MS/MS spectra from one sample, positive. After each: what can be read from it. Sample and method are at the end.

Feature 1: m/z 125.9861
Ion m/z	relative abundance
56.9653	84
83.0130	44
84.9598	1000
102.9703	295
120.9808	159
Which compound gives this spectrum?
Probably not a sample metabolite as such: calcium adduct ion, CaC3H4NO2+. tR 6.8 min.

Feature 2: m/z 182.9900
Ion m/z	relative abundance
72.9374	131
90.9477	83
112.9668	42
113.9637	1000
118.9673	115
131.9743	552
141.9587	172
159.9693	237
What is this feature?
Reads as inorganic or metal-containing ion. tR 6.8 min.

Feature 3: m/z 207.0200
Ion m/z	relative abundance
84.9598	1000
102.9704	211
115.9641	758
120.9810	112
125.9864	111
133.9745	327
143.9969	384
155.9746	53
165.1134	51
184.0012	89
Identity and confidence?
Reads as inorganic or metal-containing ion. tR 6.8 min.

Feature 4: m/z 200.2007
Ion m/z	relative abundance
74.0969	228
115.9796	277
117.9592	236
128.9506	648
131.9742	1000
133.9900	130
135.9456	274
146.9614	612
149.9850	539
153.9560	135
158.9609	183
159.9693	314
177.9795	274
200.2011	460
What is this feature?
Ion formula probably C12H26NO+. This spectrum alone may not be enough to confirm it. Much of the strong signal is not assigned to this ion. tR 6.9 min.

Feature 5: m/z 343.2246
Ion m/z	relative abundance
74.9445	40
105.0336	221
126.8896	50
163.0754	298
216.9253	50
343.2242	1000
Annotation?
Ion formula probably C20H32NaO3+. This ion alone may not settle the call. tR 6.9 min.
Peak assignments: 105.0336 C7H5O+; 163.0754 C10H11O2+; 343.2242 precursor

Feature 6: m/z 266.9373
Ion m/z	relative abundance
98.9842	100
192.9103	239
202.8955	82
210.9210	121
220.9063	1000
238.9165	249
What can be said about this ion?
Reads as inorganic or metal-containing ion. tR 6.9 min.

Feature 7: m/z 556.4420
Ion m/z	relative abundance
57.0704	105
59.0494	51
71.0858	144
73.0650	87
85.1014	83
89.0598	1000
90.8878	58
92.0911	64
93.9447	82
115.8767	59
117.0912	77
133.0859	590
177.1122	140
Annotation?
[M+NH4]+ of C28H58O9; probably Octaethylene glycol monododecyl ether, CCCCCCCCCCCCOCCOCCOCCOCCOCCOCCOCCOCCO or a near isomer. Likely class: Organooxygen compounds. tR 6.9 min.
Structure candidates for C28H58O9 [M+NH4]+, most likely first: Octaethylene glycol monododecyl ether, CCCCCCCCCCCCOCCOCCOCCOCCOCCOCCOCCOCCO: 73%; none of these: 27%
Peak assignments: 57.0704 C4H9+; 59.0494 C3H7O+; 71.0858 C5H11+; 73.0650 C4H9O+; 85.1014 C6H13+; 89.0598 C4H9O2+; 117.0912 C6H13O2+; 133.0859 C6H13O3+; 177.1122 C8H17O4+

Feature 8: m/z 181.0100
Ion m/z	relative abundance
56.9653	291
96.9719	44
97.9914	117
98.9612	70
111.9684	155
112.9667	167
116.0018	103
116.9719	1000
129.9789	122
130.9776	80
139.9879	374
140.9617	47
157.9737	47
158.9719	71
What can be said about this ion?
Reads as inorganic or metal-containing ion. tR 6.9 min.

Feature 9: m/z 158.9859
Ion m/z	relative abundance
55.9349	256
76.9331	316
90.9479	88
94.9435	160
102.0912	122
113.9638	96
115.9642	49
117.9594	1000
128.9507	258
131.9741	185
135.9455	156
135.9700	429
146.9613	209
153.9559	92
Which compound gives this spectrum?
Reads as inorganic or metal-containing ion. tR 7.0 min.

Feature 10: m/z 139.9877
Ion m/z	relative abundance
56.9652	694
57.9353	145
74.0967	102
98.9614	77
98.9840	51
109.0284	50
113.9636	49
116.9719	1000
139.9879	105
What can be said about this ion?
Reads as inorganic or metal-containing ion. tR 7.0 min.

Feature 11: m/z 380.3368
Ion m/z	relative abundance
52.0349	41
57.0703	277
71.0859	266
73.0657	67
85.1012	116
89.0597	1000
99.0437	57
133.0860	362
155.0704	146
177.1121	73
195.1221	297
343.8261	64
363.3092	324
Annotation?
[M+NH4]+ of C20H42O5; probably 3,6,9,12-Tetraoxatetracosan-1-ol, CCCCCCCCCCCCOCCOCCOCCOCCO or a near isomer. tR 7.0 min.
Structure candidates for C20H42O5 [M+NH4]+, most likely first: 3,6,9,12-Tetraoxatetracosan-1-ol, CCCCCCCCCCCCOCCOCCOCCOCCO: 79%; 2-[2-[2-[2-(5-methylundecoxy)ethoxy]ethoxy]ethoxy]ethanol, CCCCCCC(C)CCCCOCCOCCOCCOCCO: 5%; none of these: 16%
Peak assignments: 57.0703 C4H9+; 71.0859 C5H11+; 73.0657 C4H9O+; 85.1012 C6H13+; 99.0437 C5H7O2+; 195.1221 C8H19O5+; 363.3092 C20H43O5+ (loss of NH3)

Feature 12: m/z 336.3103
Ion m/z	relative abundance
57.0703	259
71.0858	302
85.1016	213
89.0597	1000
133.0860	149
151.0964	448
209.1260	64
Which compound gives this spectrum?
[M+NH4]+ of C18H38O4; probably Triethylene Glycol Monododecyl Ether, CCCCCCCCCCCCOCCOCCOCCO or a near isomer. tR 7.0 min.
Structure candidates for C18H38O4 [M+NH4]+, most likely first: Triethylene Glycol Monododecyl Ether, CCCCCCCCCCCCOCCOCCOCCO: 78%; 2-[2-[2-(10-methylundecoxy)ethoxy]ethoxy]ethanol, CC(C)CCCCCCCCCOCCOCCOCCO: 3%; none of these: 19%
Peak assignments: 57.0703 C4H9+; 71.0858 C5H11+; 85.1016 C6H13+; 151.0964 C6H15O4+

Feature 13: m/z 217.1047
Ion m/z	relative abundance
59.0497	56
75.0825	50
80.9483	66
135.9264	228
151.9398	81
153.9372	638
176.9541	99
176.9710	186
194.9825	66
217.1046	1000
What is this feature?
Reads as inorganic or metal-containing ion. tR 7.0 min.

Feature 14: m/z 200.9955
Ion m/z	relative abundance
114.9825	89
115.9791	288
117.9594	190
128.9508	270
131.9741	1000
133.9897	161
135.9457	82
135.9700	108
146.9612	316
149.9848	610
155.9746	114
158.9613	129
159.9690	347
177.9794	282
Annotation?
Reads as inorganic or metal-containing ion. tR 7.0 min.

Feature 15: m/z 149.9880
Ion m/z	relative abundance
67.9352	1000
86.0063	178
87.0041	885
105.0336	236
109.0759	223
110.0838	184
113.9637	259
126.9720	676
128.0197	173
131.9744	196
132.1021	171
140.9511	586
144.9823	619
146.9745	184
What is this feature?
Reads as inorganic or metal-containing ion. A better scan would help confirm this. tR 7.1 min.

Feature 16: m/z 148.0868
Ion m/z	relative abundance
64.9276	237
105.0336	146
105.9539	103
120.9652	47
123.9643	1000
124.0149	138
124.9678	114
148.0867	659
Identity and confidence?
Composition C8H10N3+; not identified further. A better scan would help confirm this. Much of the strong signal is not assigned to this ion. tR 7.1 min.

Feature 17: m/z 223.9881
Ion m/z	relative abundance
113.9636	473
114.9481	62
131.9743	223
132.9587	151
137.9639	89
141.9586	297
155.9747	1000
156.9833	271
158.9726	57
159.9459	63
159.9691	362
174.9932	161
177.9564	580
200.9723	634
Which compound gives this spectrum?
Reads as inorganic or metal-containing ion. tR 7.1 min.

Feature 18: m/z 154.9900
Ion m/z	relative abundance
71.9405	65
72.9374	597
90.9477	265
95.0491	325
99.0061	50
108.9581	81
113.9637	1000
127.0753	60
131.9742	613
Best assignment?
Reads as inorganic or metal-containing ion. tR 7.1 min.

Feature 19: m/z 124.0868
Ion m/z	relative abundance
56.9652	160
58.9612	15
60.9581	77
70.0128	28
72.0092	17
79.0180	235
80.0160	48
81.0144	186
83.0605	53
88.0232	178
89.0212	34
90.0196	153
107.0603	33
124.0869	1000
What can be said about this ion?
Ion formula probably C6H10N3+. tR 7.1 min.

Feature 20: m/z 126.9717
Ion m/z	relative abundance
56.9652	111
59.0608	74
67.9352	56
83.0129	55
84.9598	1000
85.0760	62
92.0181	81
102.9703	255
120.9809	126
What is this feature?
Reads as inorganic or metal-containing ion. tR 7.2 min.

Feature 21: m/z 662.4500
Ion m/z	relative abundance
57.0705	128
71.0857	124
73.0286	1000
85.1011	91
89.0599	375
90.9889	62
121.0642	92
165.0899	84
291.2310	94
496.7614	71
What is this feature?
Ion C34H64NO11+, likely [M+NH4]+ of C34H60O11; structure open. tR 7.2 min.
Structure candidates for C34H60O11 [M+NH4]+, most likely first: CCCCCCCCCc1ccc(OCCOCCOCCOCCOCCOCCOCCOCCOCCOC=O)cc1 (in silico): 14%; CCCCCCCCCc1ccc(OCCOCCOCCOCCOCCOCCOCCOCCOCCC(=O)O)cc1: 13%; CCCCCCCCCc1ccc(OCCOCCOCCOCCOCCOCCOCCOCCOCC(=O)OC)cc1: 5%; none of these: 68%
Peak assignments: 57.0705 C4H9+; 71.0857 C5H11+; 73.0286 C3H5O2+; 85.1011 C6H13+; 89.0599 C4H9O2+; 121.0642 C8H9O+; 291.2310 C19H31O2+

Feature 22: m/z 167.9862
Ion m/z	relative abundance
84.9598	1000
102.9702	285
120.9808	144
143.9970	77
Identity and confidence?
Reads as inorganic or metal-containing ion. tR 7.2 min.

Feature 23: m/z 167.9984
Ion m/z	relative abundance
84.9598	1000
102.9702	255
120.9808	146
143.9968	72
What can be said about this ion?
Reads as inorganic or metal-containing ion. tR 7.2 min.

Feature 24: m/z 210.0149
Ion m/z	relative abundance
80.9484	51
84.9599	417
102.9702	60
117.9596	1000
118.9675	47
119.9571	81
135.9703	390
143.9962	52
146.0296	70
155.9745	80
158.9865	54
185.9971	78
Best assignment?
Reads as inorganic or metal-containing ion. tR 7.3 min.

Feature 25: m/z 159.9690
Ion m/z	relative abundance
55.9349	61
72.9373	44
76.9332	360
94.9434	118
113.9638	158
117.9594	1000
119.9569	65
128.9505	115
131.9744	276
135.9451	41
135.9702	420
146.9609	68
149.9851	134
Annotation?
Reads as inorganic or metal-containing ion. tR 7.3 min.

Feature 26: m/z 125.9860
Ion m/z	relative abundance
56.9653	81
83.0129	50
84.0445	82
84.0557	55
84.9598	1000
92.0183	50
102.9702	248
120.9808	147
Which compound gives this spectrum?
Probably not a sample metabolite as such: calcium adduct ion, CaC3H4NO2+. tR 7.3 min.

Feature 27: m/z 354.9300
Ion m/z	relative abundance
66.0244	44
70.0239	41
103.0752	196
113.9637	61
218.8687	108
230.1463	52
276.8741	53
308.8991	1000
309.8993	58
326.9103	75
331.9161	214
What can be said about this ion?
Reads as inorganic or metal-containing ion. tR 7.3 min.

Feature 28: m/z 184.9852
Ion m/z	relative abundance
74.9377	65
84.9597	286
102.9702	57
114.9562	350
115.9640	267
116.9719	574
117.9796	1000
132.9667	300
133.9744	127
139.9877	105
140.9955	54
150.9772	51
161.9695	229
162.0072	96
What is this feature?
Reads as inorganic or metal-containing ion. tR 7.3 min.

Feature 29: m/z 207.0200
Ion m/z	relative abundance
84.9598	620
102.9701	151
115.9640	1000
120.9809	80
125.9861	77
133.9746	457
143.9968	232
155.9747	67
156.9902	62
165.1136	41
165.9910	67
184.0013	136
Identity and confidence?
Reads as inorganic or metal-containing ion. tR 7.3 min.

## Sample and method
Organism: Homo sapiens
Mass spectrometer: Q Exactive
Run details: extract: 80% methanol; material: saliva; time: 16:00 h
Title: SEED - Saliva Dataset
Tags: saliva, human, SEED
MassIVE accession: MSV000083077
